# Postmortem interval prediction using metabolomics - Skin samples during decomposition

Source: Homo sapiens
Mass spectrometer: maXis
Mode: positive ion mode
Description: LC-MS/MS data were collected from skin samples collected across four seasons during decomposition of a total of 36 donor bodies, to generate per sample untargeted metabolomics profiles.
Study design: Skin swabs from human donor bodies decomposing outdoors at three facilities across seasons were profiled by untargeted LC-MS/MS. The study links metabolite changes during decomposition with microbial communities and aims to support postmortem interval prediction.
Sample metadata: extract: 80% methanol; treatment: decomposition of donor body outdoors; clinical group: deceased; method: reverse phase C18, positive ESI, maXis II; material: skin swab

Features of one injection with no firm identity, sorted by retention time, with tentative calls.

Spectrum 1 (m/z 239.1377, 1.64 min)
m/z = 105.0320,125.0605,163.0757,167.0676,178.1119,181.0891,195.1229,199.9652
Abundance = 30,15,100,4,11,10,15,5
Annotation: Tentative formulas, best first: C12H19N2O3+ (67% of fragment height). If right, neutral C12H18N2O3, [M+H]+. If C12H19N2O3+: fragment formulas: 163.0757 C10H11O2+, 125.0605 C7H9O2+, 105.0320 C7H5O+.

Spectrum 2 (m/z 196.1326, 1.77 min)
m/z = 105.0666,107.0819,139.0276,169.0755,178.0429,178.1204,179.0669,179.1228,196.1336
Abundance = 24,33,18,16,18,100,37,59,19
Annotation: Ion formula probably C11H18NO2+.

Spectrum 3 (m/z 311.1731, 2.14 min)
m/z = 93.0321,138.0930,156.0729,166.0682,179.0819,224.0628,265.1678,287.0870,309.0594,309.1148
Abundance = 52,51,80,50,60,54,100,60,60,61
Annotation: Ion formula probably C14H23N4O4+. This scan alone may not settle the call.

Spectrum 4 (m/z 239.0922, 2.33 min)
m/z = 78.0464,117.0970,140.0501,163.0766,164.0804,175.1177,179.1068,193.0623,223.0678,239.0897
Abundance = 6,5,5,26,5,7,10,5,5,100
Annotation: Ion formula probably C12H15O5+. This scan alone may not settle the call.

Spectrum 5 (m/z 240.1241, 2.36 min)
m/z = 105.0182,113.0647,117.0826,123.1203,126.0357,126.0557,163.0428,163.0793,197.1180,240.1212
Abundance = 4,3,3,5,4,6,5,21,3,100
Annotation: Losses from the precursor: HNCO to 197.1180. Low-mass fragments fit 105.0182 C3H5O4+.

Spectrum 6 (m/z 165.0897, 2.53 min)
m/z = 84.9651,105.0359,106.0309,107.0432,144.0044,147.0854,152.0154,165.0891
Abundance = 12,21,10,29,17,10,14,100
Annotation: Ion formula probably C10H13O2+. This scan alone may not settle the call.

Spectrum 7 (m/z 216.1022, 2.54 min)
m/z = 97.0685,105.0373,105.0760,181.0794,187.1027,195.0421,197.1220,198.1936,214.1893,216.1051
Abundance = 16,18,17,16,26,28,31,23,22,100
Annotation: Unknown.

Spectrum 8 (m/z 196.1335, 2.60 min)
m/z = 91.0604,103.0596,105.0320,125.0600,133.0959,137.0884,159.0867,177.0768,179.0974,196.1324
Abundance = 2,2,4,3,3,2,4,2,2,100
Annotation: No annotation.

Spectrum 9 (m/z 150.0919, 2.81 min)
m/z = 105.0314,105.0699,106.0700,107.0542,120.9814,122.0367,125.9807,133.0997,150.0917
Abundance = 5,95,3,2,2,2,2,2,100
label = -,C8H9+ (loss of CH3NO),-,-,-,-,-,-,precursor
Annotation: Ion formula probably C9H12NO+. This scan alone may not settle the call. Confidence 0.86.

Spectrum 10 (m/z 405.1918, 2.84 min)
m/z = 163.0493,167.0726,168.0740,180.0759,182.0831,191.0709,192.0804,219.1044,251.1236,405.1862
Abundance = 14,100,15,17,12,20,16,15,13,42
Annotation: Ion formula probably C22H29O7+. This scan alone may not settle the call. Some main peaks are unassigned, so the spectrum may be mixed.

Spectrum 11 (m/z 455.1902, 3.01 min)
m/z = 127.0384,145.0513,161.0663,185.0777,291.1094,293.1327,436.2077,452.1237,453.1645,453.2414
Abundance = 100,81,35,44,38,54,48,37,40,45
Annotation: No confident match or formula.

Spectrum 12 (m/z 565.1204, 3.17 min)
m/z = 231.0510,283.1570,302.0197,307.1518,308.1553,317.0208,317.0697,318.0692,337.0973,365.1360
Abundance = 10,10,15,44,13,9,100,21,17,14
label = C9H11O7+,-,-,-,-,-,C9H17O12+,-,-,C22H21O5+ (loss of C3H4O10)
Annotation: Ion formula probably C25H25O15+. Confidence 0.60.

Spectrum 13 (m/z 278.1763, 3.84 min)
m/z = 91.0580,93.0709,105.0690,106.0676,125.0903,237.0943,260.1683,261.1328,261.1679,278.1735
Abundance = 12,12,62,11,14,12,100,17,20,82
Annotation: Ion formula probably C16H24NO3+. This scan alone may not settle the call.

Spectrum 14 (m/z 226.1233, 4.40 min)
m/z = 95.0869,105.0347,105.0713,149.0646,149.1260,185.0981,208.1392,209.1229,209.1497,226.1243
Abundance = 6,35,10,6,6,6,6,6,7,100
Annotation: Tentative formulas, best first: C15H16NO+ (40% of fragment height). If right, neutral C15H15NO, [M+H]+. If C15H16NO+: peaks explained: 185.0981 C13H13O+, 105.0713 C8H9+, 105.0347 C7H5O+, 95.0869 C7H11+.

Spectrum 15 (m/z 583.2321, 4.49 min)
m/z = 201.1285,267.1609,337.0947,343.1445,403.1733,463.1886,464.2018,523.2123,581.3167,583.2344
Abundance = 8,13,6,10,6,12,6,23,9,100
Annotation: Losses from the precursor: C2H4O2 to 523.2123, C6H12O6 to 403.1733.

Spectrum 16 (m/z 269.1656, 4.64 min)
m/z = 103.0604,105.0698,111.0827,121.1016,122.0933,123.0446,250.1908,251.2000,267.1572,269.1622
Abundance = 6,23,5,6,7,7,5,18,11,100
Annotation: Low-mass fragments fit 121.1016 C9H13+.

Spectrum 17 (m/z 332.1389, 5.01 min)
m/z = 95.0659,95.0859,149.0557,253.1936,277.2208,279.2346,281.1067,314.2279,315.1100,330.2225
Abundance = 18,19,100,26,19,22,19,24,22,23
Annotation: Ion formula probably C17H19FN3O3+. This spectrum alone may not be enough to confirm it. Some main peaks are unassigned, so the spectrum may be mixed.

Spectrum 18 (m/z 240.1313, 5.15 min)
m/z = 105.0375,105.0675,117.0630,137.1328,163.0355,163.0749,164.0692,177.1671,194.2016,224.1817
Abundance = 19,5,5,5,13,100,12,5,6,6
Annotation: Ion formula probably C13H19O4+. What was isolated is the M+1 isotope of that ion. Confidence 0.60.

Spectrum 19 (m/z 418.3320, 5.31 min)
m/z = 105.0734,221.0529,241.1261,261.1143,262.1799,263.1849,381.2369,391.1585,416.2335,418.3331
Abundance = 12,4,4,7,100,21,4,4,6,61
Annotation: Tentative formulas, best first: C26H44NO3+ (37% of fragment height).

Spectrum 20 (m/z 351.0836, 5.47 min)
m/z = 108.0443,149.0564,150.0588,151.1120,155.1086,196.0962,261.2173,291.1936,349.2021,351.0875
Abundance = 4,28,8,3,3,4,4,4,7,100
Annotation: Ion formula probably C18H16NaO6+.

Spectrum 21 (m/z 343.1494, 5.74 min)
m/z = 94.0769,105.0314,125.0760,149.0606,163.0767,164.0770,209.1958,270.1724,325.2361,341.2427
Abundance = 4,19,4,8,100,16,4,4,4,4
label = -,-,-,C9H9O2+ (loss of C11H14O3),C10H11O2+ (loss of C10H12O3),-,-,-,-,-
Annotation: Tentatively Di(propylene glycol) dibenzoate, CC(COCC(C)OC(=O)c1ccccc1)OC(=O)c1ccccc1 or a related isomer (C20H22O5, [M+H]+). This scan alone may not settle the call. Confidence 0.67.
Possible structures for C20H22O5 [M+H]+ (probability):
35% Di(propylene glycol) dibenzoate, CC(COCC(C)OC(=O)c1ccccc1)OC(=O)c1ccccc1
7% 2-(2-benzoyloxypropoxy)propyl benzoate, CC(COC(=O)c1ccccc1)OCC(C)OC(=O)c1ccccc1
6% 3-(3-benzoyloxypropoxy)propyl benzoate, O=C(OCCCOCCCOC(=O)c1ccccc1)c1ccccc1
52% not listed

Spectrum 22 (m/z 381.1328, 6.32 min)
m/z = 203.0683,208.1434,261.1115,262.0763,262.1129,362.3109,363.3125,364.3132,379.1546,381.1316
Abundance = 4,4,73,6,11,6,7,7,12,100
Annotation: Ion formula probably C20H22NaO6+. This scan alone may not settle the call. Confidence 0.83.

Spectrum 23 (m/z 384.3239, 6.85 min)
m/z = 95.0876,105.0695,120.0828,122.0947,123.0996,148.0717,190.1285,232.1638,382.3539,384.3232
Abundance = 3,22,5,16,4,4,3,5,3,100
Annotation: The ion is C26H42NO+.

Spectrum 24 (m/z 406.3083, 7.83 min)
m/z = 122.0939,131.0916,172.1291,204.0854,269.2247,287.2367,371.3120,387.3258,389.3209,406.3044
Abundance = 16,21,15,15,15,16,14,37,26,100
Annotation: The ion is C26H41NNaO+. This ion alone may not settle the call.

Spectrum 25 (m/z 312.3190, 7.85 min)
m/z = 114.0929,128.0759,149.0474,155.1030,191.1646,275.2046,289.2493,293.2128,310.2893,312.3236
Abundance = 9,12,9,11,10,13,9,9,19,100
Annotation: No annotation.

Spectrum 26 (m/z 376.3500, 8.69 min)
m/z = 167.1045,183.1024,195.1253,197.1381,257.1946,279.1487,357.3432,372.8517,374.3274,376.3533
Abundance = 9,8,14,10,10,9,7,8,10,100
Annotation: Ion formula probably C23H47NNaO+. This ion alone may not settle the call.
